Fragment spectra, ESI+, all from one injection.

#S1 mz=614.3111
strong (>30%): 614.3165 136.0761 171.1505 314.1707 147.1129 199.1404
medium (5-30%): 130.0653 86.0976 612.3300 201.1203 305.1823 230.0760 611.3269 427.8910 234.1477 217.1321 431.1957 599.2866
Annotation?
Small ions: 147.1129 C6H15N2O2+, 136.0761 C8H10NO+, 130.0653 C9H8N+. Often a marker: 136.0761 (tyrosine immonium), 130.0653 (indole methylene); isomers are possible. No confident formula. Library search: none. Observed at 219 s.

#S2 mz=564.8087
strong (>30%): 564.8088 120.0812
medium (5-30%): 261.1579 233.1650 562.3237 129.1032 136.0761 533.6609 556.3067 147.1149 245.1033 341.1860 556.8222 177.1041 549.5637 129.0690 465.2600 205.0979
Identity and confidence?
Small ions: 136.0761 C8H10NO+, 129.1032 C6H13N2O+, 120.0812 C8H10N+. Often a marker: 136.0761 (tyrosine immonium), 120.0812 (phenylalanine immonium); isomers are possible. No confident formula. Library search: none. Observed at 251 s.

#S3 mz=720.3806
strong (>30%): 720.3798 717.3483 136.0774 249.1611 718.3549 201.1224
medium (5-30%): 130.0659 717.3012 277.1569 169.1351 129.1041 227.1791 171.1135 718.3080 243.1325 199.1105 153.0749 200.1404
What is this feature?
Small ions: 171.1135 C8H15N2O2+, 130.0659 C9H8N+. Often a marker: 130.0659 (indole methylene); isomers are possible. No confident formula. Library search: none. Observed at 216 s.

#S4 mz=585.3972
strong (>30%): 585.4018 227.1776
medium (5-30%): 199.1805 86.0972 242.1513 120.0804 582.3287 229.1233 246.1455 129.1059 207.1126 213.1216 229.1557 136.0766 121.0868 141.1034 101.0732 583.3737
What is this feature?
Ion formula probably C28H53N6O7+. The call may need more than this one scan. Observed at 217 s.
Peaks:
585.4018: precursor
246.1455: C10H20N3O4+
242.1513: C11H20N3O3+
229.1557: C11H21N2O3+
229.1233: C15H17O2+
207.1126: C11H15N2O2+
199.1805: C11H23N2O+
141.1034: C7H13N2O+
136.0766: C8H10NO+
121.0868: C5H13O3+
120.0804: C8H10N+
86.0972: C5H12N+

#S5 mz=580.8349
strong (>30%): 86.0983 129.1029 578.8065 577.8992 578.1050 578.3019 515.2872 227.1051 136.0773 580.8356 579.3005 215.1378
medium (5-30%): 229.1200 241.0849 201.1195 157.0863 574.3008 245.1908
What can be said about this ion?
Small ions: 157.0863 C8H13O3+, 129.1029 C6H13N2O+. No confident formula. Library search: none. Observed at 233 s.

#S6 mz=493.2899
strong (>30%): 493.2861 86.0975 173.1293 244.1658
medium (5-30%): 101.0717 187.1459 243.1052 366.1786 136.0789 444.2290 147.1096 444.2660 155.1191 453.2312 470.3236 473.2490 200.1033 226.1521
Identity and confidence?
Small ions: 173.1293 C8H17N2O2+, 101.0717 C4H9N2O+. No confident formula. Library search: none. Observed at 261 s.

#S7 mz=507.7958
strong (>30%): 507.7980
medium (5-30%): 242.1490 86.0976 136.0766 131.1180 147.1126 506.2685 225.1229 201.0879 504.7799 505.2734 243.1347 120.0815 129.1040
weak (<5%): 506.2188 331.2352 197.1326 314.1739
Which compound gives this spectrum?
Small ions: 147.1126 C6H15N2O2+, 136.0766 C8H10NO+, 131.1180 C6H15N2O+, 120.0815 C8H10N+. Often a marker: 136.0766 (tyrosine immonium), 120.0815 (phenylalanine immonium); isomers are possible. No confident formula. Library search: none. Observed at 167 s.

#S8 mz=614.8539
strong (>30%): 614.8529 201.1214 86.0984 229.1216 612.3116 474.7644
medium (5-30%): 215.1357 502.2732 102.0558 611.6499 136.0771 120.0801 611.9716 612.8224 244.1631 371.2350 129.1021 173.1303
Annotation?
Small ions: 102.0558 C4H8NO2+. No confident formula. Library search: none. Observed at 193 s.

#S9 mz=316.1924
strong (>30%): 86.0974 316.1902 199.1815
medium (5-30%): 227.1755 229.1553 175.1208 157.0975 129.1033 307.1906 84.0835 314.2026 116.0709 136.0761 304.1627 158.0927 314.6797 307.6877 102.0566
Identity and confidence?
Small ions: 136.0761 C8H10NO+, 129.1033 C6H13N2O+, 116.0709 C5H10NO2+. No confident formula. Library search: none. Observed at 120 s.

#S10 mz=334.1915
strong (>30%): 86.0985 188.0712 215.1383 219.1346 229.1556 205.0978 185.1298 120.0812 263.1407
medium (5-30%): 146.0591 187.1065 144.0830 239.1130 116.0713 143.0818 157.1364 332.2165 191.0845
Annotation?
Small ions: 143.0818 C6H11N2O2+, 120.0812 C8H10N+, 116.0713 C5H10NO2+. Often a marker: 120.0812 (phenylalanine immonium); isomers are possible. No confident formula. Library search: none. Observed at 139 s.

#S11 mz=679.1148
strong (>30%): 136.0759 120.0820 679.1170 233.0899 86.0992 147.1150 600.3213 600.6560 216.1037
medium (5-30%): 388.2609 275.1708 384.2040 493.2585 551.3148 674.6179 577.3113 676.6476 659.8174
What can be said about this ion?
Small ions: 136.0759 C8H10NO+. Often a marker: 136.0759 (tyrosine immonium); isomers are possible. No confident formula. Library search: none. Observed at 266 s.

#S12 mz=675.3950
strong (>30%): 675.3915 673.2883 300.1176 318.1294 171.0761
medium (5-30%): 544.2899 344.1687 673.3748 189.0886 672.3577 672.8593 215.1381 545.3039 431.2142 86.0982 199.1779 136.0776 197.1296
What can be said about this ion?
Small ions: 171.0761 C7H11N2O3+. No confident formula. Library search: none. Observed at 211 s.

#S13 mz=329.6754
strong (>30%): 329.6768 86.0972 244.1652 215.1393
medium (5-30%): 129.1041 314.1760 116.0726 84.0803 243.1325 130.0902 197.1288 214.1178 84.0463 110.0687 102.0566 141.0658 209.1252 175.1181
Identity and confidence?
Small ions: 86.0972 C5H12N+, 84.0803 C5H10N+. Often a marker: 86.0972 (leucine or isoleucine immonium), 84.0803 (lysine or pipecolate immonium); isomers are possible. No confident formula. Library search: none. Observed at 108 s.

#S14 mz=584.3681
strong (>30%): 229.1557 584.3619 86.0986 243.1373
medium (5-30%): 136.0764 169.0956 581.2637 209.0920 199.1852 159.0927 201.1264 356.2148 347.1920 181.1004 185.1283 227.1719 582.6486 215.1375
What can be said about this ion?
Small ions: 159.0927 C10H11N2+, 136.0764 C8H10NO+. Often a marker: 159.0927 (tryptophan immonium), 136.0764 (tyrosine immonium); isomers are possible. No confident formula. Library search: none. Observed at 195 s.

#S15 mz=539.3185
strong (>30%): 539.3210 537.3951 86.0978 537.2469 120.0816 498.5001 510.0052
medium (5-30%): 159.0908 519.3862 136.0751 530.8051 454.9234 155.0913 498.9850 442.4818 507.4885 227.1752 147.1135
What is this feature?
Small ions: 147.1135 C6H15N2O2+, 120.0816 C8H10N+. Often a marker: 120.0816 (phenylalanine immonium); isomers are possible. No confident formula. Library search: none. Observed at 231 s.

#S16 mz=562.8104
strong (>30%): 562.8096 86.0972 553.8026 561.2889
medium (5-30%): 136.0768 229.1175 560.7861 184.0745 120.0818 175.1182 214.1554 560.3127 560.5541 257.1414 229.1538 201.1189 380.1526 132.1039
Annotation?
Small ions: 136.0768 C8H10NO+, 120.0818 C8H10N+, 86.0972 C5H12N+. Often a marker: 136.0768 (tyrosine immonium), 120.0818 (phenylalanine immonium); isomers are possible. No confident formula. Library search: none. Observed at 214 s.

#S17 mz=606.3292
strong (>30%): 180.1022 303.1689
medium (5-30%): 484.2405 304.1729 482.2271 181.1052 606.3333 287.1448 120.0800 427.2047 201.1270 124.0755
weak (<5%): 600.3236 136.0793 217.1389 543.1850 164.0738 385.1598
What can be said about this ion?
Ion formula probably C33H44N5O6+. Observed at 276 s.
Chance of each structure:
C=CC1=C(C)C(Cc2[nH]c(CC34NC(C=C5NC(=O)C(C)C5CC)=C(C)C3(CCC(=O)O)N4)c(CCC(=O)O)c2C)NC1=O as [M+H]+: 4%
CC=C1C(=O)N2NC2(Cc2[nH]c(Cc3[nH]c(C=C4NC(=O)C(C)C4CC)c(C)c3CCC(=O)O)c(CCC(=O)O)c2C)C1C as [M+H]+: 4%
C=CC1=C(C)C(CC2=NC(=Cc3[nH]c(CC4NC(=O)C(C)=C4CC)c(C)c3CCC(=O)O)C(CCC(=O)O)=C2C)NC1=O as [M+NH4]+: 3%
something else: 89%
Peaks:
606.3333: precursor
287.1448: C21H19O+
201.1270: C14H17O+
180.1022: C10H14NO2+
124.0755: C7H10NO+

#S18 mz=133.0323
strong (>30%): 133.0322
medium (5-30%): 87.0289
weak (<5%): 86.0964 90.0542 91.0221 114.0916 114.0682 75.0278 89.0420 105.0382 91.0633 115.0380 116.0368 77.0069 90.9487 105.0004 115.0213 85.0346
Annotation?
Mass differences fit CO to 105.0382, C2H2O to 91.0221, CO2 to 89.0420. No confident formula. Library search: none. Observed at 22 s.

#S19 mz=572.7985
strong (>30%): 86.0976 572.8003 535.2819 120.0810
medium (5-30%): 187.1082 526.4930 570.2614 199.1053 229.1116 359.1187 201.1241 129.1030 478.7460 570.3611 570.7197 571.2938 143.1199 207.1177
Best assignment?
Small ions: 129.1030 C6H13N2O+, 120.0810 C8H10N+. Often a marker: 120.0810 (phenylalanine immonium); isomers are possible. No confident formula. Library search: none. Observed at 187 s.

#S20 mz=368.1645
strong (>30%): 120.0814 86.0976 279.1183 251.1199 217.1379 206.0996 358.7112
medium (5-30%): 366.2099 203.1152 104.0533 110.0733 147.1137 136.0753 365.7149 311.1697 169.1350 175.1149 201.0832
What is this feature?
Ion formula probably C17H26N3O4S+. Observed at 142 s.
Chance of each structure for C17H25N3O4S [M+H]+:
Met-Phe-Ala, CSCCC(N)C(=O)NC(Cc1ccccc1)C(=O)NC(C)C(=O)O: 15%
Phe-Met-Ala, CSCCC(NC(=O)C(N)Cc1ccccc1)C(=O)NC(C)C(=O)O: 10%
something else: 75%
Peaks:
217.1379: C10H21N2OS+ loss of C7H5NO3
206.0996: C12H16NS+ loss of C5H10N2O4
175.1149: C9H19OS+ loss of C8H7N3O3
147.1137: C6H15N2O2+
136.0753: C8H10NO+
120.0814: C8H10N+
104.0533: C4H10NS+
86.0976: C5H12N+

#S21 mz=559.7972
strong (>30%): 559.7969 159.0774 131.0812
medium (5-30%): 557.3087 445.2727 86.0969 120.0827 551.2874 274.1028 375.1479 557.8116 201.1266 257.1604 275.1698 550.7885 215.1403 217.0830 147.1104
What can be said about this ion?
Small ions: 131.0812 C5H11N2O2+, 86.0969 C5H12N+. Often a marker: 86.0969 (leucine or isoleucine immonium); isomers are possible. No confident formula. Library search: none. Observed at 180 s.

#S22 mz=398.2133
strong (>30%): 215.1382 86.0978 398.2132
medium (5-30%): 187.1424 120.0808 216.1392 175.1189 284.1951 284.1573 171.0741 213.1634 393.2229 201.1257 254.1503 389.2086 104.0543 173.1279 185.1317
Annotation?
Small ions: 120.0808 C8H10N+. No confident formula. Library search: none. Observed at 158 s.

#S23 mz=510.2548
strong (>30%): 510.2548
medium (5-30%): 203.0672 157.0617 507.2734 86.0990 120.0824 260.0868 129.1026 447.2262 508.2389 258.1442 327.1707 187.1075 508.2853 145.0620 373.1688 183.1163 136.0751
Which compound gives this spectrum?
Small ions: 129.1026 C6H13N2O+. No confident formula. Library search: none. Observed at 135 s.

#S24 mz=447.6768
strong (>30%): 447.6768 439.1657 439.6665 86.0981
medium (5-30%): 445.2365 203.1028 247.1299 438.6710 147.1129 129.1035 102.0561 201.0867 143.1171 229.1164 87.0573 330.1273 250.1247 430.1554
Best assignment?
Small ions: 147.1129 C6H15N2O2+. No confident formula. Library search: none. Observed at 110 s.

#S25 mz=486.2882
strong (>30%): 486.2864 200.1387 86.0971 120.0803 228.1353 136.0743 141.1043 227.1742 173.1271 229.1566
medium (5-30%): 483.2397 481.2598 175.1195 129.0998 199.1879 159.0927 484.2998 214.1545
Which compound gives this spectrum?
Small ions: 159.0927 C10H11N2+, 86.0971 C5H12N+. Often a marker: 159.0927 (tryptophan immonium), 86.0971 (leucine or isoleucine immonium); isomers are possible. No confident formula. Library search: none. Observed at 192 s.

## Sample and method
Species: Mus musculus
Acquired on: maXis
This injection: treatment: high-fat diet; strain: C57Bl/6; material: feces; time: 11 months; extract: ethanol-water (9:1); antibiotics: none; method: reverse phase C18, ESI positive, maXis Impact HD; health: NASH, obesity, HCC; genotype: wild type
Title: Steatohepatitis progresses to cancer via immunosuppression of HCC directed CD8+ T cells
